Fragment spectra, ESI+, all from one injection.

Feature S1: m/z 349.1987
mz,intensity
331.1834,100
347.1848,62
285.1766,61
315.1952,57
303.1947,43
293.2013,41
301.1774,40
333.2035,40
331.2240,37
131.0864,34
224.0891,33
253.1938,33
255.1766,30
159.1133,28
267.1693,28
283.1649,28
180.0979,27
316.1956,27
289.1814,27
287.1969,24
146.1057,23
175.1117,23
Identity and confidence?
Precursor loses CH2O2 to 303.1947. No formula scored well. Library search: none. Elutes at 3.6 min.

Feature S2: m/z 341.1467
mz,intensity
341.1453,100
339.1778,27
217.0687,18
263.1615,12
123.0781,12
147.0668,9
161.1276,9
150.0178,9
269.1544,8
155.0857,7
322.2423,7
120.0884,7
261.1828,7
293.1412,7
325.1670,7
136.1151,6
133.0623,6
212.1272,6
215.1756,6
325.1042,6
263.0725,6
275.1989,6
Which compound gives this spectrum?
Tentative composition C17H22N2NaO4+. Another ion of the same compound would help confirm this. Elutes at 3.6 min.

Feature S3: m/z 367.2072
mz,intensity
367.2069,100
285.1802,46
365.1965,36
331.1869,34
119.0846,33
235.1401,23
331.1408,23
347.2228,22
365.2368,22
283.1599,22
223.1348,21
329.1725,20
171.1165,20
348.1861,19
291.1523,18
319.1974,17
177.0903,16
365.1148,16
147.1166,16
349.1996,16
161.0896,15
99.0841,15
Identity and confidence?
Tentative composition C20H31O6+. This scan alone may not settle the call. Elutes at 3.6 min.

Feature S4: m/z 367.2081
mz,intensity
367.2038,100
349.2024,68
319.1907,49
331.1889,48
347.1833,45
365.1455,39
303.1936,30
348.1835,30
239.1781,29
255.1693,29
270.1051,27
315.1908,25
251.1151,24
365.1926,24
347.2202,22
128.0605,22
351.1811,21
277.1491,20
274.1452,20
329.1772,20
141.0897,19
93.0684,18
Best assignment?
Precursor loses 2 H2O to 331.1889, CH2O2 + H2O to 303.1936. No formula scored well. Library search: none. Elutes at 3.6 min.

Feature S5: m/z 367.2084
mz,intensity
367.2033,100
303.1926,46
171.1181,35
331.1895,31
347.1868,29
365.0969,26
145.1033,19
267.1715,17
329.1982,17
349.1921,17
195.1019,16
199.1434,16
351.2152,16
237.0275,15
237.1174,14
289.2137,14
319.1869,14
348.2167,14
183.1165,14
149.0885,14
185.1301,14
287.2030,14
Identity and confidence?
Precursor loses 2 H2O to 331.1895, CH2O2 + H2O to 303.1926. No formula scored well. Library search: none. Elutes at 3.7 min.

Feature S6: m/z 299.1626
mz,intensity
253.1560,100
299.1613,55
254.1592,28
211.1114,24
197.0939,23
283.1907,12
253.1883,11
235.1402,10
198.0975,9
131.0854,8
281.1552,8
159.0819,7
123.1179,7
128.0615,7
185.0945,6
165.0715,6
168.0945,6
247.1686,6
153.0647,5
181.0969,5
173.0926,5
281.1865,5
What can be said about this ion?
Likely formula C19H22O3 ([M+H]+, ion C19H23O3+). Elutes at 3.7 min.
Ranked candidates for C19H22O3 [M+H]+: Doisynoestrol, CCC1c2ccc3cc(OC)ccc3c2CCC1(C)C(=O)O, p=0.31; not listed, p=0.69
Peak formulas, by exact mass: m/z 281.1552 C19H21O2+ (loss of H2O); m/z 253.1560 C18H21O+ (loss of CH2O2); m/z 211.1114 C15H15O+ (loss of C4H8O2); m/z 197.0939 C14H13O+; m/z 185.0945 C13H13O+; m/z 131.0854 C10H11+; m/z 123.1179 C9H15+

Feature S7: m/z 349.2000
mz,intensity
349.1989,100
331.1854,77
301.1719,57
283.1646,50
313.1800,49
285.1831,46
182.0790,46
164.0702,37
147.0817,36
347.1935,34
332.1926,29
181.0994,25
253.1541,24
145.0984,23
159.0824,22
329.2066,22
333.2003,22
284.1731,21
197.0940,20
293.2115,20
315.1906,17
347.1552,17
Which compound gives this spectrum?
Tentative composition C20H29O5+. Much of the strong signal is not assigned to this ion. Elutes at 3.7 min.

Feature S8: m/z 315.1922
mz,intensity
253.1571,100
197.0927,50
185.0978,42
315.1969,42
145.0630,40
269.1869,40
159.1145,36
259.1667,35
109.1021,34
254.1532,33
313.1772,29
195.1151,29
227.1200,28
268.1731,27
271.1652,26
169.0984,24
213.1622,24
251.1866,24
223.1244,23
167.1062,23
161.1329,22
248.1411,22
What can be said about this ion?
Tentative composition C20H27O3+. This scan alone may not settle the call. Elutes at 3.7 min.

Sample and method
Organism or sample type: Mus musculus
MS platform: maXis
Preparation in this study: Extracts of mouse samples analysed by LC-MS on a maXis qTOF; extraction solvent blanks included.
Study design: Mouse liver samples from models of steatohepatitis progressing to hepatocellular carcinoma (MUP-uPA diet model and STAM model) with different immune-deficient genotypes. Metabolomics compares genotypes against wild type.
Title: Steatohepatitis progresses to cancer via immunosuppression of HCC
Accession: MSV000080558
